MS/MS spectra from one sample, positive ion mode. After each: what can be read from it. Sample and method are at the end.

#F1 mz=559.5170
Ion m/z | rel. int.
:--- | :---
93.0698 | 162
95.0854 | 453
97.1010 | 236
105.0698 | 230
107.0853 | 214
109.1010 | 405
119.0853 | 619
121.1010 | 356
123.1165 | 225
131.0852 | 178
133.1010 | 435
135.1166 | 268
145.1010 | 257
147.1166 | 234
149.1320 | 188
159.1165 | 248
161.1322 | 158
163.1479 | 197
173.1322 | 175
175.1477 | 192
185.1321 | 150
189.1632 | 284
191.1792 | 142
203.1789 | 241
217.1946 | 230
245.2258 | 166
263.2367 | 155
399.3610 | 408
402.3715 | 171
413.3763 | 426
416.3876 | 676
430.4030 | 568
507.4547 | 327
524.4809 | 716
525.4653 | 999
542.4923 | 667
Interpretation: Best ion formula, uncertain: C36H67N2O2+. Another ion of the same compound would help confirm this. (p = 0.88). Eluted at 12.6 min.
Peaks:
93.0698: C7H9+
95.0854: C7H11+
97.1010: C7H13+
105.0698: C8H9+
107.0853: C8H11+
109.1010: C8H13+
119.0853: C9H11+
121.1010: C9H13+
123.1165: C9H15+
131.0852: C10H11+
133.1010: C10H13+
135.1166: C10H15+
145.1010: C11H13+
147.1166: C11H15+
149.1320: C11H17+
159.1165: C12H15+
161.1322: C12H17+
163.1479: C12H19+
173.1322: C13H17+
175.1477: C13H19+
185.1321: C14H17+
189.1632: C14H21+
191.1792: C14H23+
203.1789: C15H23+
217.1946: C16H25+
245.2258: C18H29+
263.2367: C18H31O+
399.3610: C28H47O+
402.3715: C27H48NO+
413.3763: C29H49O+
416.3876: C28H50NO+
430.4030: C29H52NO+
524.4809: C36H62NO+ loss of H2O + NH3
542.4923: C36H64NO2+ loss of NH3

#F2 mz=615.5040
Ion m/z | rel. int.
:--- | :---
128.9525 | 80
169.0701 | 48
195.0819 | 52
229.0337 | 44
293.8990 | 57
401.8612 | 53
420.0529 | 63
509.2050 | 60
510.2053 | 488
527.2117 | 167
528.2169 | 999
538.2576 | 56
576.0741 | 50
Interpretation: Best ion formula, uncertain: C36H68N2NaO4+. Another ion of the same compound would help confirm this. Some main peaks are unassigned, so the spectrum may be mixed. Eluted at 13.1 min.

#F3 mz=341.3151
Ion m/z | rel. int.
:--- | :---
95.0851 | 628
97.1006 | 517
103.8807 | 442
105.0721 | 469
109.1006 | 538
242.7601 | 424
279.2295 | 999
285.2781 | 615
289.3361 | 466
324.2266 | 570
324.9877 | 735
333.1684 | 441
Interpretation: Best ion formula, uncertain: C20H41N2O2+. This scan alone may not settle the call. Eluted at 12.2 min.

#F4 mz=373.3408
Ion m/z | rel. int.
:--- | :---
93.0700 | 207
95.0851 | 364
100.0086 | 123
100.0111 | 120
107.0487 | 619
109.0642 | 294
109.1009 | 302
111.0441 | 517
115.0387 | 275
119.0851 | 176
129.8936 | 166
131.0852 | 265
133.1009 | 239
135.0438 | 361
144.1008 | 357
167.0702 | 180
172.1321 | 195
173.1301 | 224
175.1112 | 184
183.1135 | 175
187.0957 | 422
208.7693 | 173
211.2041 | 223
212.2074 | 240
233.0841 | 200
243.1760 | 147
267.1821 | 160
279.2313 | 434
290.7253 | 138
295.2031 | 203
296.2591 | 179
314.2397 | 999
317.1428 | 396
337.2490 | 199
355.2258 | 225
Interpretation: By mass alone: 133.1009 C10H13+, 131.0852 C10H11+, 119.0851 C9H11+, 115.0387 C5H7O3+, 111.0441 C6H7O2+, 109.1009 C8H13+, 95.0851 C7H11+, 93.0700 C7H9+. Eluted at 11.9 min.

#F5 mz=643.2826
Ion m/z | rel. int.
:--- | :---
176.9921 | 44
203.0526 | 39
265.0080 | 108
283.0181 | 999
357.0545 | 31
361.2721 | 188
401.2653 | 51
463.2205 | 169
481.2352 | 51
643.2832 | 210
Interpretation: Probably LPI 20:4, C29H49O12P, as [M+Na]+. (p = 0.87). Eluted at 12.2 min.
Peaks:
176.9921: C3H7NaO5P+
265.0080: C6H11NaO8P+
283.0181: C6H13NaO9P+
463.2205: C23H37NaO6P+
481.2352: C25H38O7P+
643.2832: precursor

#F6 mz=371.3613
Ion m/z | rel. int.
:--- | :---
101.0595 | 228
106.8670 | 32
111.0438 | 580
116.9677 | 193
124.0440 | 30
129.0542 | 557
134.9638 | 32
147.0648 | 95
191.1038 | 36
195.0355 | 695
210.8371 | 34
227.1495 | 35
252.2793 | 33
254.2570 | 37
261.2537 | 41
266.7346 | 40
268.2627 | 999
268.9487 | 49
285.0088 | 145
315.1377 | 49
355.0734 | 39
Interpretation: Best ion formula, uncertain: C22H47N2O2+. (p = 0.71). Eluted at 12.6 min.
Peaks:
101.0595: C5H9O2+
111.0438: C6H7O2+
261.2537: C14H33N2O2+
268.2627: C17H34NO+
Structure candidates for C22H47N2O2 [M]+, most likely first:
CCCCCCCCCCCCCC(=O)NCCC[N+](C)(C)CCCO (in silico), p=13%
CCCCCCCCCCCCCC(=O)NCCC[N+](C)(C)CC(C)O (in silico), p=3%
something else, p=84%

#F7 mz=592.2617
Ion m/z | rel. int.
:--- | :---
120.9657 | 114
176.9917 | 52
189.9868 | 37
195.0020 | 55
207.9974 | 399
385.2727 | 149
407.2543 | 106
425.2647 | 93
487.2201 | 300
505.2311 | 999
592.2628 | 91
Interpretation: Probably LPS 22:6, C28H44NO9P, as [M+Na]+. (p = 0.76). Eluted at 12.8 min.
Peaks:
176.9917: C3H7NaO5P+
195.0020: C3H9NaO6P+
207.9974: C3H8NNaO6P+
385.2727: C25H37O3+
487.2201: C25H37NaO6P+
505.2311: C25H39NaO7P+ loss of C3H5NO2
592.2628: precursor

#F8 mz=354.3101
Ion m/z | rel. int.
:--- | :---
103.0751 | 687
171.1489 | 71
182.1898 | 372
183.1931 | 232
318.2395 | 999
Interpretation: Reads as siloxane background ion. This scan alone may not settle the call. (p = 0.93). Eluted at 12.0 min.

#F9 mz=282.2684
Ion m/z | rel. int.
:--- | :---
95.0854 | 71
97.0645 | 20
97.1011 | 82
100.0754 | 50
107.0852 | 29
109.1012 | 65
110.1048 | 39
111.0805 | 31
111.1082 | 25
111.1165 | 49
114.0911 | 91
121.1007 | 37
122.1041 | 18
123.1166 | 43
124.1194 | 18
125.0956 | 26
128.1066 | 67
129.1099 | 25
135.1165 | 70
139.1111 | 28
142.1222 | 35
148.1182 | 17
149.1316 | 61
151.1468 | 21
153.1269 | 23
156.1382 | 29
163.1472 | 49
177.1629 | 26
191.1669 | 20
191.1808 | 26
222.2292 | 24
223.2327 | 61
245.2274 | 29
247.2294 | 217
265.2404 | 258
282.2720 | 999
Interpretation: Not annotated. Eluted at 12.7 min.

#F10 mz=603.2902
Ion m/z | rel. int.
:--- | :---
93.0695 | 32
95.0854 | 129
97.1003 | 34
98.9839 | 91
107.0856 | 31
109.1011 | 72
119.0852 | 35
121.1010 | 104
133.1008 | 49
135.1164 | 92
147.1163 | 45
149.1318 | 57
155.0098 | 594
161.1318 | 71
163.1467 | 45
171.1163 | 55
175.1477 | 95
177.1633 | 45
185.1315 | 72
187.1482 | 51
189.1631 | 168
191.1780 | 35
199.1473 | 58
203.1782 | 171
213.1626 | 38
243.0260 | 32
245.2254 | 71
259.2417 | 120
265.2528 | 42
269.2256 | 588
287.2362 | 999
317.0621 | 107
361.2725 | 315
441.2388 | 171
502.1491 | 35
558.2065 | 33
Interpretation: Best ion formula, uncertain: C29H48O11P+. (p = 0.69). Eluted at 12.1 min.
Peaks:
95.0854: C7H11+
98.9839: H4O4P+
109.1011: C8H13+
121.1010: C9H13+
133.1008: C10H13+
135.1164: C10H15+
147.1163: C11H15+
149.1318: C11H17+
155.0098: C3H8O5P+
161.1318: C12H17+
171.1163: C13H15+
175.1477: C13H19+
177.1633: C13H21+
185.1315: C14H17+
187.1482: C14H19+
189.1631: C14H21+
199.1473: C15H19+
203.1782: C15H23+
245.2254: C18H29+
259.2417: C19H31+
265.2528: C18H33O+
269.2256: C20H29+
287.2362: C20H31O+
317.0621: C9H18O10P+
361.2725: C23H37O3+
441.2388: C23H38O6P+

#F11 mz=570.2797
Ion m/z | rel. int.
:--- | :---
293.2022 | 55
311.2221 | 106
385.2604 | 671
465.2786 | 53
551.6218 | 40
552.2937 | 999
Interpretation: Composition C28H45NO9P+; not identified further. This scan alone may not settle the call. Some main peaks are unassigned, so the spectrum may be mixed. Eluted at 13.0 min.

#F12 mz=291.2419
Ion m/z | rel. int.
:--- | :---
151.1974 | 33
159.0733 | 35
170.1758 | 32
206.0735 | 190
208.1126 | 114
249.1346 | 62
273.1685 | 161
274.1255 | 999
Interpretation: Composition C18H31N2O+; not identified further. This scan alone may not settle the call. Some main peaks are unassigned, so the spectrum may be mixed. Eluted at 12.1 min.

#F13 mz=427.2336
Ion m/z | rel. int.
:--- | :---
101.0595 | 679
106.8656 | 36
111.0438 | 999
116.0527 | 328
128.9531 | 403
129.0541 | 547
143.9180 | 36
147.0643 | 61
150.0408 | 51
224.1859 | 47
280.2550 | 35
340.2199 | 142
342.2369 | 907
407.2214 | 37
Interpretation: By mass alone: 111.0438 C6H7O2+, 101.0595 C5H9O2+. Eluted at 12.8 min.

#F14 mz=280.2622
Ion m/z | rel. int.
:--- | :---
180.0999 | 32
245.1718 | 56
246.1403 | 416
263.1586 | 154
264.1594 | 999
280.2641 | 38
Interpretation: Composition C18H34NO+; not identified further. This scan alone may not settle the call. Some main peaks are unassigned, so the spectrum may be mixed. Eluted at 13.0 min.

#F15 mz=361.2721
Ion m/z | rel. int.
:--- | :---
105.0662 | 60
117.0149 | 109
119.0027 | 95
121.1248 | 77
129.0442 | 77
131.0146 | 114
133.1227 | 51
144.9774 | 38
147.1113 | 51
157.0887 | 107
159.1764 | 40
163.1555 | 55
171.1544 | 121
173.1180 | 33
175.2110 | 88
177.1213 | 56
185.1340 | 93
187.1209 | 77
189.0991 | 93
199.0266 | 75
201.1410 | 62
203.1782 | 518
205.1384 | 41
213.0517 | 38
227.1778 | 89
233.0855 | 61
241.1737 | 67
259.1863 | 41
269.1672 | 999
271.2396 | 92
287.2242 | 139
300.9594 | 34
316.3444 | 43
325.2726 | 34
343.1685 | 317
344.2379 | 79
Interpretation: Best ion formula, uncertain: C23H37O3+. Some main peaks are unassigned, so the spectrum may be mixed. Eluted at 12.1 min.

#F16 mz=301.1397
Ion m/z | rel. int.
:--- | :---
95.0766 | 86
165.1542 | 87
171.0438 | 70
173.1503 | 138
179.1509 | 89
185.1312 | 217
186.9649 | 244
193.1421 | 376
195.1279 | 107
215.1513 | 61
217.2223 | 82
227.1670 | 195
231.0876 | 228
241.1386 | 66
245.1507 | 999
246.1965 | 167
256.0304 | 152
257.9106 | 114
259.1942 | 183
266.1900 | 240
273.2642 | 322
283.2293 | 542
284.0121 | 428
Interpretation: Composition C16H22NaO4+; not identified further. This scan alone may not settle the call. Eluted at 13.3 min.

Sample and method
Source: Mus musculus
Mass spectrometer: LTQ Orbitrap Velos
Study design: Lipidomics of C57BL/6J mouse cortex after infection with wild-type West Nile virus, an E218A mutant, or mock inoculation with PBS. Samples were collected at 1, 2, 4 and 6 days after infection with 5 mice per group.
Sample metadata: method: LC-MS/MS lipidomics, positive mode, C18 150 mm; material: brain cortex; extract: MPLEx chloroform/methanol, lipid phase; time: 2 days; strain: C57BL/6J; treatment: West Nile virus E218A mutant
Dataset: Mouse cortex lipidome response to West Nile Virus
